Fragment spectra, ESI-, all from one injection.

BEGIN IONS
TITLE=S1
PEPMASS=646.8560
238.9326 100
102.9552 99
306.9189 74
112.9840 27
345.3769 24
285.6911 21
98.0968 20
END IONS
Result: Reads as inorganic or metal-containing ion. (p = 0.80). Eluted at 1211 s. Collision energy 25.

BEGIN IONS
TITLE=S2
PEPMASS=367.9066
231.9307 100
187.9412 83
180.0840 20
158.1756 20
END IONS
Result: Reads as inorganic or metal-containing ion. (p = 0.65). Eluted at 1211 s. Collision energy 25.

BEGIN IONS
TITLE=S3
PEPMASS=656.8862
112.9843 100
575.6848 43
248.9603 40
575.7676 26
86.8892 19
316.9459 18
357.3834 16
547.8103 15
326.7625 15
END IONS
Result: Reads as inorganic or metal-containing ion. (p = 0.65). Eluted at 1211 s. Collision energy 25.

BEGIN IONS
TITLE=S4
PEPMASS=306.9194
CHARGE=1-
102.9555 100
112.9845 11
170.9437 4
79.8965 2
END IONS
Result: Reads as inorganic or metal-containing ion. (p = 0.80). Eluted at 1212 s. Collision energy 25.

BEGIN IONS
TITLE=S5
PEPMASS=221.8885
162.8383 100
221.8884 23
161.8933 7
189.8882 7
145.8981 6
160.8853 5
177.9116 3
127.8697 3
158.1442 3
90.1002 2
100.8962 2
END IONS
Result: Reads as inorganic or metal-containing ion. (p = 0.80). Eluted at 1212 s. Collision energy 25.

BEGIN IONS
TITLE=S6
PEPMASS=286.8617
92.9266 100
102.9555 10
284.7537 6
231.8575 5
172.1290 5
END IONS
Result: Reads as inorganic or metal-containing ion. (p = 0.65). Eluted at 1213 s. Collision energy 25.

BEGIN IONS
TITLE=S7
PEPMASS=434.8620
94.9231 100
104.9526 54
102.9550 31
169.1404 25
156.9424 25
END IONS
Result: Reads as inorganic or metal-containing ion. (p = 0.65). Eluted at 1213 s. Collision energy 25.

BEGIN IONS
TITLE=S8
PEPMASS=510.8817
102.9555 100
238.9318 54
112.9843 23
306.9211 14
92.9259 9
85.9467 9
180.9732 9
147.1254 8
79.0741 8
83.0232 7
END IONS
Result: Reads as inorganic or metal-containing ion. (p = 0.80). Eluted at 1214 s. Collision energy 25.

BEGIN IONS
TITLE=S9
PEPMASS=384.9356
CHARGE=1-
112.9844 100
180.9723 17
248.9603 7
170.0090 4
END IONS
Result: Probably not a sample metabolite as such: salt cluster ion, C6O6F9Na2-. (p = 0.96). Eluted at 1214 s. Collision energy 25.

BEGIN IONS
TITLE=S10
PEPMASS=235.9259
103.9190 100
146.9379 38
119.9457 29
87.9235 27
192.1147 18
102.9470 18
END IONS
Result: Reads as inorganic or metal-containing ion. (p = 0.80). Eluted at 1214 s. Collision energy 25.

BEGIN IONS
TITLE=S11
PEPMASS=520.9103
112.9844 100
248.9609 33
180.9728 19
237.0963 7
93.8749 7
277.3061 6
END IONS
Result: Reads as inorganic or metal-containing ion. (p = 0.80). Eluted at 1214 s. Collision energy 25.

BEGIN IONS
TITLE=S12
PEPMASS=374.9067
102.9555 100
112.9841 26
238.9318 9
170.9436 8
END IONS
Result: Probably not a sample metabolite as such: salt cluster ion, C5H5O10ClNa5-. (p = 0.97). Eluted at 1215 s. Collision energy 25.

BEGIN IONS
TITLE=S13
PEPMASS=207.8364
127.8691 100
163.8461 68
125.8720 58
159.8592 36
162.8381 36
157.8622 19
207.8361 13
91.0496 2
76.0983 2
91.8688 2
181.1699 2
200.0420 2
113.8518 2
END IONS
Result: Reads as inorganic or metal-containing ion. (p = 0.80). Eluted at 1215 s. Collision energy 25.

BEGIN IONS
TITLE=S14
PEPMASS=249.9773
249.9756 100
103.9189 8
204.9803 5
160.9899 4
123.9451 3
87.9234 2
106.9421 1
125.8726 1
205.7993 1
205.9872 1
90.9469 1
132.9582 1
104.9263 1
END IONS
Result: Reads as inorganic or metal-containing ion. (p = 0.80). Eluted at 1215 s. Collision energy 25.

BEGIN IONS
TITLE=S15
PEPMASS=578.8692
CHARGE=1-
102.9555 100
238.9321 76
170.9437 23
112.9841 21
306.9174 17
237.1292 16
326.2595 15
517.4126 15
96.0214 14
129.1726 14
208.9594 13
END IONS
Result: Reads as inorganic or metal-containing ion. (p = 0.80). Eluted at 1216 s. Collision energy 25.

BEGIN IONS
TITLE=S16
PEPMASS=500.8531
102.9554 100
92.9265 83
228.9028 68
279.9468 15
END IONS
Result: Reads as inorganic or metal-containing ion. (p = 0.80). Eluted at 1216 s. Collision energy 25.

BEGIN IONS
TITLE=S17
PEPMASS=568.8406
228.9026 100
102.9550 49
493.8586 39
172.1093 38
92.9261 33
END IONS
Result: Reads as inorganic or metal-containing ion. (p = 0.65). Eluted at 1216 s. Collision energy 25.

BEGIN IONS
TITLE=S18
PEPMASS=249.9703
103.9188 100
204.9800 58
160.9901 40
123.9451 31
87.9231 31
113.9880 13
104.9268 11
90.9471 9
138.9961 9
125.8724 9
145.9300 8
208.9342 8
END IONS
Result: Reads as inorganic or metal-containing ion. (p = 0.80) The spectrum may be mixed. Eluted at 1216 s. Collision energy 25.

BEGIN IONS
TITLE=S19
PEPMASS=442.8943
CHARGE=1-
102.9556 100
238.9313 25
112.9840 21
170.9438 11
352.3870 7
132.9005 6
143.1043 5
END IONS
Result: Reads as inorganic or metal-containing ion. (p = 0.80). Eluted at 1217 s. Collision energy 25.

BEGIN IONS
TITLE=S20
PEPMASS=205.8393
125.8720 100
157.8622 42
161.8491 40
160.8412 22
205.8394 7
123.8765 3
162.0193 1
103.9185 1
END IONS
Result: Reads as inorganic or metal-containing ion. (p = 0.80). Eluted at 1217 s. Collision energy 25.

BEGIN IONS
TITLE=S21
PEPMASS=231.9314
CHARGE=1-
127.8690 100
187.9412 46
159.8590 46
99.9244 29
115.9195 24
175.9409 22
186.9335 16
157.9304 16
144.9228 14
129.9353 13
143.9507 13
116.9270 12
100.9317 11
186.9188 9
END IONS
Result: Reads as inorganic or metal-containing ion. (p = 0.80). Eluted at 1217 s. Collision energy 25.

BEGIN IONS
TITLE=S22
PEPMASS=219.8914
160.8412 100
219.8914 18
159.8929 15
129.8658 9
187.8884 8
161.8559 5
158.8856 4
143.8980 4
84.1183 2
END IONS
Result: Reads as inorganic or metal-containing ion. (p = 0.80). Eluted at 1217 s. Collision energy 25.

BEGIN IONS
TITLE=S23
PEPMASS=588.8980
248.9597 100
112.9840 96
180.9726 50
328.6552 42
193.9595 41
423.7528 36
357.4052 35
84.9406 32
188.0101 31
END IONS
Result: Reads as inorganic or metal-containing ion. (p = 0.65). Eluted at 1218 s. Collision energy 25.

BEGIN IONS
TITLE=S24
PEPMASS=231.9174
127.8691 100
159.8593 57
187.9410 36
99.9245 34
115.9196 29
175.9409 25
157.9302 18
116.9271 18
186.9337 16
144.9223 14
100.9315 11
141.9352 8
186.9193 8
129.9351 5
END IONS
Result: Reads as inorganic or metal-containing ion. (p = 0.80) The spectrum may be mixed. Eluted at 1218 s. Collision energy 25.

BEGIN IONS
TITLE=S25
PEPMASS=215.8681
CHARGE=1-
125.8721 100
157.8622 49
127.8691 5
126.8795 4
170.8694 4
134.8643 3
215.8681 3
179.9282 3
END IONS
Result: Reads as inorganic or metal-containing ion. (p = 0.80). Eluted at 1218 s. Collision energy 25.

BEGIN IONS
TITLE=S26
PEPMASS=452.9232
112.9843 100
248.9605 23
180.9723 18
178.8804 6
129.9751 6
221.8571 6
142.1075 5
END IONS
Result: Reads as inorganic or metal-containing ion. (p = 0.80). Eluted at 1218 s. Collision energy 25.

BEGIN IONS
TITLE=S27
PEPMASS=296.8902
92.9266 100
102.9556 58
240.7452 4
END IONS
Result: Probably not a sample metabolite as such: salt cluster ion, C3H3O6Cl2Na4-. This scan alone may not settle the call. (p = 0.92). Eluted at 1219 s. Collision energy 25.

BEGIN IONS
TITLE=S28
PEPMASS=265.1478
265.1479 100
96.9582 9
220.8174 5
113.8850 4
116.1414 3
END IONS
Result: Reads as inorganic or metal-containing ion. This scan alone may not settle the call. (p = 0.78). Eluted at 1219 s. Collision energy 25.

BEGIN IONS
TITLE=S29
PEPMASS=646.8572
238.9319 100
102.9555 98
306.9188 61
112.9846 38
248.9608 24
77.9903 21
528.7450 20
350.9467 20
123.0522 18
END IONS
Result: Reads as inorganic or metal-containing ion. (p = 0.80). Eluted at 1219 s. Collision energy 25.

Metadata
Sample origin: Homo sapiens
Instrument: Thermo Q Exactive Orbitrap
Run details: a blank or control run
Extract: methanol-chloroform lipid extraction
Strain: RCC4
Method: negative ion mode
Medium: DMEM with 10% fetal bovine serum
Genotype: control shRNA (shNC)
Material: renal cancer cells
Data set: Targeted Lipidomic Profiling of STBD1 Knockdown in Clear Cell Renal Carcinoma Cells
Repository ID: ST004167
